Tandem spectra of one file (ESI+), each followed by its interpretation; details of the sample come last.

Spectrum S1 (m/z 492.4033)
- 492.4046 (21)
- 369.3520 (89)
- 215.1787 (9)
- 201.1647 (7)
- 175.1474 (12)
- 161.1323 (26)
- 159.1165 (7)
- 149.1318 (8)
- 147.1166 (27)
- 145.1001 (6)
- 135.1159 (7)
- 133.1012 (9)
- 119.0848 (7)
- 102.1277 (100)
Best ion formula, uncertain: C30H54NO4+. A better scan would help confirm this. It comes off at 11.1 min.
Annotated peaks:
  492.4046 C30H54NO4+ (precursor)
  369.3520 C27H45+
  215.1787 C16H23+
  201.1647 C15H21+
  175.1474 C13H19+
  161.1323 C12H17+
  159.1165 C12H15+
  149.1318 C11H17+
  147.1166 C11H15+
  145.1001 C11H13+
  135.1159 C10H15+
  133.1012 C10H13+
  119.0848 C9H11+

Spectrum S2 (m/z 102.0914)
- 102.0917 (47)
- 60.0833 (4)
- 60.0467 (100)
Best ion formula, uncertain: C5H12NO+. Much of the strong signal is not assigned to this ion. It comes off at 12.6 min.

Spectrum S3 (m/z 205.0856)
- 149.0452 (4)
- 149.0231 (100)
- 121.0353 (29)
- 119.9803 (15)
Composition C12H13O3+; not identified further. It comes off at 12.6 min.
Annotated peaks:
  149.0231 C8H5O3+ (C4H8 lost)
Candidates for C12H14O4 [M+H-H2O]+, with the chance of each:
  0.30 Diethyl phthalate, CCOC(=O)c1ccccc1C(=O)OCC
  0.70 other

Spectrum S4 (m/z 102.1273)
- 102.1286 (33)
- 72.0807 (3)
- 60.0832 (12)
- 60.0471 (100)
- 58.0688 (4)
Best ion formula, uncertain: C6H16N+. Much of the strong signal is not assigned to this ion. It comes off at 16.8 min.

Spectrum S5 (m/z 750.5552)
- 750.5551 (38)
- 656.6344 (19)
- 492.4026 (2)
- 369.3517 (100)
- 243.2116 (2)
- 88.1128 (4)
Ranked ion formulas (unconfirmed): C43H76NO9+, score 0.11. It comes off at 11.1 min.

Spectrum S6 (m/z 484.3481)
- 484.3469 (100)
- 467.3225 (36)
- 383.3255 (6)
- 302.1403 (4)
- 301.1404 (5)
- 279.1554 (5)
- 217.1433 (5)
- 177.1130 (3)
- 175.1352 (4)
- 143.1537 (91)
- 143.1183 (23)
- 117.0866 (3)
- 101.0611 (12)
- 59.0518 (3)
Losses from the precursor: NH3 to 467.3225. By mass alone: 143.1537 C8H19N2+, 143.1183 C7H15N2O+. Ranked ion formulas (unconfirmed): C27H47N3NaO3+, score 0.13. It comes off at 11.3 min.

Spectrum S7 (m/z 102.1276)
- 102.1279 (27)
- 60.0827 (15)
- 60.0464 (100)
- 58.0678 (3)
Best ion formula, uncertain: C6H16N+. Much of the strong signal is not assigned to this ion. It comes off at 15.4 min.

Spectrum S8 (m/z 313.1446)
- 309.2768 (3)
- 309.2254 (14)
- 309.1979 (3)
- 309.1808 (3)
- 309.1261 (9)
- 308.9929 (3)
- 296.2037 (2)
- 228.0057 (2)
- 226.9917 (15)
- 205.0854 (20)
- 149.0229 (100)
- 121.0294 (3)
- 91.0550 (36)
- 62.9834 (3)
By mass alone: 91.0550 C7H7+. Possible markers: 91.0550 (benzyl or tropylium). Ranked ion formulas (unconfirmed): C19H21O4+, score 0.25. It comes off at 12.2 min.

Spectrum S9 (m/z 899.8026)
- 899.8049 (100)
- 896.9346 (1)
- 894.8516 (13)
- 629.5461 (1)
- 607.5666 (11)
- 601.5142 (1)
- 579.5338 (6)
Best ion formula, uncertain: C56H108NaO6+. It comes off at 11.1 min.
Annotated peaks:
  899.8049 C56H108NaO6+ (precursor)
  629.5461 C39H74NaO4+
  601.5142 C37H70NaO4+

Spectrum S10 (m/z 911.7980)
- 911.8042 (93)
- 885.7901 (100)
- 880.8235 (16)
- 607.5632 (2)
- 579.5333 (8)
Best ion formula, uncertain: C57H108NaO6+. This ion alone may not settle the call. It comes off at 11.0 min.

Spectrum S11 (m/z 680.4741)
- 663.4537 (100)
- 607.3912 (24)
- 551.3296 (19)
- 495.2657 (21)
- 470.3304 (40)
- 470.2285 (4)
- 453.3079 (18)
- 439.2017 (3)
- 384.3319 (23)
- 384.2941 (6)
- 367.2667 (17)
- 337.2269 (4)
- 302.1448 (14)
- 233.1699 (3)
[M+NH4]+ of C42H63O4P; probably Tris(2,4-di-tert-butylphenyl)phosphate, CC(C)(C)c1ccc(OP(=O)(Oc2ccc(C(C)(C)C)cc2C(C)(C)C)Oc2ccc(C(C)(C)C)cc2C(C)(C)C)c(C(C)(C)C)c1 or a near isomer. Class: Organic phosphoric acids and derivatives. It comes off at 12.4 min.
Annotated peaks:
  663.4537 C42H64O4P+ (NH3 lost)
  607.3912 C38H56O4P+ (C4H11N lost)
  551.3296 C34H48O4P+
  495.2657 C30H40O4P+
Candidates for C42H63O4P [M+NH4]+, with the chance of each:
  0.33 Tris(2,4-di-tert-butylphenyl)phosphate, CC(C)(C)c1ccc(OP(=O)(Oc2ccc(C(C)(C)C)cc2C(C)(C)C)Oc2ccc(C(C)(C)C)cc2C(C)(C)C)c(C(C)(C)C)c1
  0.04 tris(3,5-ditert-butylphenyl) phosphate, CC(C)(C)c1cc(OP(=O)(Oc2cc(C(C)(C)C)cc(C(C)(C)C)c2)Oc2cc(C(C)(C)C)cc(C(C)(C)C)c2)cc(C(C)(C)C)c1
  0.63 other

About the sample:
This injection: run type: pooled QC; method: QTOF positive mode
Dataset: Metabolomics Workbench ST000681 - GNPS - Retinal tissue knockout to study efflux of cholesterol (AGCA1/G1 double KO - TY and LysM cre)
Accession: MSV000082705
